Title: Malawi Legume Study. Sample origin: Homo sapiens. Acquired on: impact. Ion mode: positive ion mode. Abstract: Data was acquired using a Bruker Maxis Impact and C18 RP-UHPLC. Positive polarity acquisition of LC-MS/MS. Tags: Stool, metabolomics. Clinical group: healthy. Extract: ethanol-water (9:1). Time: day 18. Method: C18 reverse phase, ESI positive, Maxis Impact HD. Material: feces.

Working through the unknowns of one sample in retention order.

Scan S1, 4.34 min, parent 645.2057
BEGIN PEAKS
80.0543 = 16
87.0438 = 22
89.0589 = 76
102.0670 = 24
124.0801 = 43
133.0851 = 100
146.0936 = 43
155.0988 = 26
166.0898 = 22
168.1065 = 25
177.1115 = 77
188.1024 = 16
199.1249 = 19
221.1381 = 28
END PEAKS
Low-mass fragments fit 89.0589 C4H9O2+, 87.0438 C4H7O2+. Often a marker: 89.0589 (polyethylene glycol unit); isomers are possible.

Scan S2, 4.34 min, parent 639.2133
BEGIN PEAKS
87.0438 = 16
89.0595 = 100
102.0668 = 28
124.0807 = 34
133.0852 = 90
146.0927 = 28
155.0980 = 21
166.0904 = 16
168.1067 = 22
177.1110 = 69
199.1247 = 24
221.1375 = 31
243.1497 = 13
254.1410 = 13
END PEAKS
Low-mass fragments fit 89.0595 C4H9O2+, 87.0438 C4H7O2+. Often a marker: 89.0595 (polyethylene glycol unit); isomers are possible.

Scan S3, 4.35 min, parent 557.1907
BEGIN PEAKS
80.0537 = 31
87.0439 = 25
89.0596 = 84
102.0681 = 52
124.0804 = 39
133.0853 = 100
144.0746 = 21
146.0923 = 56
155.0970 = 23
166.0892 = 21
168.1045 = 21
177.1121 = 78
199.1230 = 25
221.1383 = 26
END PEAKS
Low-mass fragments fit 146.0923 C5H12N3O2+, 89.0596 C4H9O2+, 87.0439 C4H7O2+. Often a marker: 89.0596 (polyethylene glycol unit); isomers are possible.

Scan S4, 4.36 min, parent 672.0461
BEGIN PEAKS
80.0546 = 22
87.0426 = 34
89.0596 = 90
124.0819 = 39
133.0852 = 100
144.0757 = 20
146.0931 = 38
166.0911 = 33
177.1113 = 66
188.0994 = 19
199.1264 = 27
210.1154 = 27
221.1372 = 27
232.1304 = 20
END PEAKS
Low-mass fragments fit 89.0596 C4H9O2+. Often a marker: 89.0596 (polyethylene glycol unit); isomers are possible.

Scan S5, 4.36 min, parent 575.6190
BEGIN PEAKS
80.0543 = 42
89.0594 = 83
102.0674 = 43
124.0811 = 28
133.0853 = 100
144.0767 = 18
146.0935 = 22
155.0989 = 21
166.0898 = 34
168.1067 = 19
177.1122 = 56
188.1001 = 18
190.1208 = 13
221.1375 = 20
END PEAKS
Low-mass fragments fit 144.0767 C5H10N3O2+, 89.0594 C4H9O2+. Often a marker: 89.0594 (polyethylene glycol unit); isomers are possible.

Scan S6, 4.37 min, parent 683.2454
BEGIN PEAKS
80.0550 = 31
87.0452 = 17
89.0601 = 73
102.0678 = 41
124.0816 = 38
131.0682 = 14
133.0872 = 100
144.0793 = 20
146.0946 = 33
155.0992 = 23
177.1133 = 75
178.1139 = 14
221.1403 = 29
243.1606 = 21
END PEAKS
Low-mass fragments fit 89.0601 C4H9O2+, 87.0452 C4H7O2+. Often a marker: 89.0601 (polyethylene glycol unit); isomers are possible.

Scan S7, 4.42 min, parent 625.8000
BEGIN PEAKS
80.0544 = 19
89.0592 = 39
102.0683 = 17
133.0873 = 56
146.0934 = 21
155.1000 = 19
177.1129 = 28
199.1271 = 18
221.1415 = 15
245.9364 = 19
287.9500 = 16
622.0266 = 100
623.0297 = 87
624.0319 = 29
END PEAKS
Low-mass fragments fit 133.0873 C6H13O3+, 89.0592 C4H9O2+. Often a marker: 133.0873 (polyethylene glycol unit), 89.0592 (polyethylene glycol unit); isomers are possible.

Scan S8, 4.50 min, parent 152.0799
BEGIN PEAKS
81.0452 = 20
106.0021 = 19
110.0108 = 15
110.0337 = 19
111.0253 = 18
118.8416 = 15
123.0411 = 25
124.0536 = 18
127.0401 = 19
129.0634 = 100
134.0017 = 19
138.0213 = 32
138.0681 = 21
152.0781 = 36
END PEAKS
Losses from the precursor: C3H6 to 110.0337.

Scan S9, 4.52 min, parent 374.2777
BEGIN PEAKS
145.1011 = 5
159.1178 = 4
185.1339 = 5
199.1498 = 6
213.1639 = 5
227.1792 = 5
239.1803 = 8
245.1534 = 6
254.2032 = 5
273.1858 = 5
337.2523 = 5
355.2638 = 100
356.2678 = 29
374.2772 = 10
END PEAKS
Tentative formulas, best first: C22H36N3O2+, score 0.18; C20H37N3NaO2+, score 0.12.

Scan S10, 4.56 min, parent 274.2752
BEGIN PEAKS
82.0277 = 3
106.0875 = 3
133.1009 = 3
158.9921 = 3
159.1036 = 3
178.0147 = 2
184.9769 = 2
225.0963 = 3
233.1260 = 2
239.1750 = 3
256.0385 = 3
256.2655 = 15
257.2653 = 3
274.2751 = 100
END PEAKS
Ion formula probably C16H36NO2+.

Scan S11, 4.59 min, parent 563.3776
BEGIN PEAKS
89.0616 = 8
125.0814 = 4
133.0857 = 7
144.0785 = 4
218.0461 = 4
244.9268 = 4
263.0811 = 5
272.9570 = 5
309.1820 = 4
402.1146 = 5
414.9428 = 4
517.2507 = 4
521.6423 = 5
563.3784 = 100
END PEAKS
Ion formula C27H56NaO10+; adduct and structure open. This ion alone may not settle the call.

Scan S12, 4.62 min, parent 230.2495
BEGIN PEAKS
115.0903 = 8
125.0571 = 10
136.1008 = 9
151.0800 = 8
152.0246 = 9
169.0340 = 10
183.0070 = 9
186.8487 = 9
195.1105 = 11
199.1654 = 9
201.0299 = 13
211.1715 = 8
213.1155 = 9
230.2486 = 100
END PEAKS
Ion formula probably C14H32NO+. A better scan would help confirm this.

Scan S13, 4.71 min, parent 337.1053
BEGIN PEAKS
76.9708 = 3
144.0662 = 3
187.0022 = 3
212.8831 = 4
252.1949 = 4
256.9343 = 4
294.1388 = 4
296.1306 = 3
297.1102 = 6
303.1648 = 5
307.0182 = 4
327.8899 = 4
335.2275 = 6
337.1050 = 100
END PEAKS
Ion formula C18H18NaO5+; adduct and structure open. This ion alone may not settle the call.

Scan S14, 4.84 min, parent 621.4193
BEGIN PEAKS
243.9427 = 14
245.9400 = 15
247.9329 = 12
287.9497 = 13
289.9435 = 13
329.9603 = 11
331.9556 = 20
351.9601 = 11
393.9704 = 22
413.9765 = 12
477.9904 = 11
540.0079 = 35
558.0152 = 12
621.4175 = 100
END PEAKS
Ion formula C30H62NaO11+; adduct and structure open. This ion alone may not settle the call. Much of the strong signal is not assigned to this ion.

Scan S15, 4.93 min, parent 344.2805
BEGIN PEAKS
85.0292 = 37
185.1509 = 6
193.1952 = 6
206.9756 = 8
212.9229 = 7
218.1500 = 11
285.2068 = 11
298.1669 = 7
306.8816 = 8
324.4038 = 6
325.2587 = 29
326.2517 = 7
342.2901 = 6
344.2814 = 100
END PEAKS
Ion formula probably C19H38NO4+.

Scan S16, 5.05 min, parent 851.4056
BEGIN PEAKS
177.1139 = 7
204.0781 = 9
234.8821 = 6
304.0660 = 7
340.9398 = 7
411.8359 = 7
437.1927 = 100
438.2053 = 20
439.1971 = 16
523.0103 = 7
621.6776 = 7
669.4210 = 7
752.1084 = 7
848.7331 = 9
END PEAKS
Ion formula probably C48H60NaO12+. A better scan would help confirm this. Confidence 0.76.
Chance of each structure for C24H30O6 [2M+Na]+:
- Eplerenone, COC(=O)C1CC2=CC(=O)CCC2(C)C23OC2CC2(C)C(CCC24CCC(=O)O4)C13 0.30
- none of these 0.70

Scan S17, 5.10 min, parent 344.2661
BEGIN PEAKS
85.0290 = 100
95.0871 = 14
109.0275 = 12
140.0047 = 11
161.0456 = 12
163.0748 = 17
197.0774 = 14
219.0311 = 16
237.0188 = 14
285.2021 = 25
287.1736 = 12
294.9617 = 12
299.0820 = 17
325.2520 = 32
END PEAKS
Ion formula probably C19H35N3NaO+. This ion alone may not settle the call.

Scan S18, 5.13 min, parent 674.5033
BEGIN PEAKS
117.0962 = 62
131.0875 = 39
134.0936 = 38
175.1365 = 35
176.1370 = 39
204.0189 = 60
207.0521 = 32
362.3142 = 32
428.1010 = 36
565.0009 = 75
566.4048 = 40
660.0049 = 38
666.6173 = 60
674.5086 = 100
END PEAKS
Ion formula probably C33H72NO12+. A better scan would help confirm this. Much of the strong signal is not assigned to this ion.

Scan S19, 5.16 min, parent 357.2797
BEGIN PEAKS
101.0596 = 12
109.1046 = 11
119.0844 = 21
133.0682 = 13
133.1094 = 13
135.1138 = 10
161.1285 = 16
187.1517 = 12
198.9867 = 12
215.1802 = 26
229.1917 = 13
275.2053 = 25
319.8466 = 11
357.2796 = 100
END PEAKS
Ion formula probably C24H37O2+.

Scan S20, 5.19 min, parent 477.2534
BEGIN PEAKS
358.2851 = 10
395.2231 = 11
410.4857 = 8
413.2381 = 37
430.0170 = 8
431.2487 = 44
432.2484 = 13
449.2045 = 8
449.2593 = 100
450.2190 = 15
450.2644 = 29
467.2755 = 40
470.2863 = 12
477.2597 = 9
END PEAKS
Losses from the precursor: CO to 449.2593, CH2O2 to 431.2487, CH2O2 + H2O to 413.2381.

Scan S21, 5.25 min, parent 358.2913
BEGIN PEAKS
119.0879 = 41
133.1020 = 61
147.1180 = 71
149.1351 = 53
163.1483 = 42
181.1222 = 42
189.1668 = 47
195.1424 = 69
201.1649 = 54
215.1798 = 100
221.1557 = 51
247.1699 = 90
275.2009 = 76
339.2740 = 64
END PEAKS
Low-mass fragments fit 147.1180 C11H15+, 133.1020 C10H13+.

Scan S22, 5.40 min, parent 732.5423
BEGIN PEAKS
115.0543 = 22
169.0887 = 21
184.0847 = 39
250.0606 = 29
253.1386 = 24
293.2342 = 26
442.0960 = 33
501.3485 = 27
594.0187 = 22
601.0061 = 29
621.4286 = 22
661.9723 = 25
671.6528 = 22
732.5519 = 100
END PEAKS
Ion formula probably C36H78NO13+. A better scan would help confirm this. Much of the strong signal is not assigned to this ion.

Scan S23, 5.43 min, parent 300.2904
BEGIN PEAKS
95.0870 = 5 (C7H11+)
109.0983 = 5
163.9608 = 7
211.1532 = 4
232.8888 = 6
247.2483 = 5
252.2781 = 5
261.9299 = 5
264.2618 = 8
282.2791 = 100 (C18H36NO+ loss of H2O)
283.2842 = 12
283.9339 = 6
288.0707 = 5
296.0399 = 5
END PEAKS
Likely formula C18H37NO2 ([M+H]+, ion C18H38NO2+). Confidence 0.76.
Chance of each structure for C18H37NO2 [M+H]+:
- 3-dehydro-sphinganine, CCCCCCCCCCCCCCCC(=O)C(N)CO 0.09
- none of these 0.91

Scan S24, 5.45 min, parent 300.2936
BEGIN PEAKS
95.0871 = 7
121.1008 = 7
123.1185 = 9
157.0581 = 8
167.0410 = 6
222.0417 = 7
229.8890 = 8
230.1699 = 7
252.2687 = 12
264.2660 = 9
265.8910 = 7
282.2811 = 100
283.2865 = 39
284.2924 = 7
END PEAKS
Low-mass fragments fit 95.0871 C7H11+.

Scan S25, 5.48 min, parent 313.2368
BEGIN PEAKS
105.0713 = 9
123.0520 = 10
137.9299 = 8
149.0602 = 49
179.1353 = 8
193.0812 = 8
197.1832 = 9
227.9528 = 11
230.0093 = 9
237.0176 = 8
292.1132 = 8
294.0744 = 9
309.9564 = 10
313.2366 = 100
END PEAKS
Ion formula probably C18H33O4+. A better scan would help confirm this.

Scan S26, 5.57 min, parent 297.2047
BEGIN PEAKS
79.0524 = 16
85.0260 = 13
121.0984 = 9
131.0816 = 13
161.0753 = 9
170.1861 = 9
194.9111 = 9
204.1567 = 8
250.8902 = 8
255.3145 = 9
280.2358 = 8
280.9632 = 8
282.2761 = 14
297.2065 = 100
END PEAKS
Ion formula C15H30NaO4+; adduct and structure open. This ion alone may not settle the call.

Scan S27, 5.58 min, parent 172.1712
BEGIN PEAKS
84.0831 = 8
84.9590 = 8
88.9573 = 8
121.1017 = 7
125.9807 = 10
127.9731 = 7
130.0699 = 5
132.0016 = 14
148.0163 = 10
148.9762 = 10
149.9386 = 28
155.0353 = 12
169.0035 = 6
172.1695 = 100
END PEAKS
Ion formula probably C10H22NO+. A better scan would help confirm this.

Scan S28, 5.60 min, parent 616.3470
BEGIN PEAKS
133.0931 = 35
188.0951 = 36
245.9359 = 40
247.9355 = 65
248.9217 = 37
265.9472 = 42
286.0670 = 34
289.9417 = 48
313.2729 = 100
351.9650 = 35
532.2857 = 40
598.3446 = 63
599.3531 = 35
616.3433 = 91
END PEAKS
Ion formula probably C27H55NO12P+. Much of the strong signal is not assigned to this ion.

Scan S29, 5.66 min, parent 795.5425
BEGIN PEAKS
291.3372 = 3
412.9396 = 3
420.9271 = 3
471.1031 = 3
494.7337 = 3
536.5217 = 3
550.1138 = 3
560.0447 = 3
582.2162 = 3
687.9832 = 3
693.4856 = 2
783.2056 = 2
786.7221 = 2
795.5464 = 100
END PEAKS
Ion formula probably C39H80NaO14+. This ion alone may not settle the call.
